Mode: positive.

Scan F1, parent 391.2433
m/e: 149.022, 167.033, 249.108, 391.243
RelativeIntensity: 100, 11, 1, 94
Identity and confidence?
Likely formula C21H36O5 ([M+Na]+, ion C21H36NaO5+). Estimated probability 0.77. Eluted at 5.3 min.
Structure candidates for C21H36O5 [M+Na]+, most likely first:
  CCCCCCCc1ccc(OCCOCCOCCOCCO)cc1 (in silico): 11%
  OCCCCCCCCCc1ccc(OCCOCCOCCO)cc1 (in silico): 7%
  something else: 82%
Assigned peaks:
  391.243: C21H36NaO5+ (precursor)
  167.033: C8H7O4+
  149.022: C8H5O3+

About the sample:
Acquired on: Q Exactive
Run type: blank
Project: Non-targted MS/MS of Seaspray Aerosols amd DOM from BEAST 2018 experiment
Keywords: DOM, Seaspray, Aerosol
MassIVE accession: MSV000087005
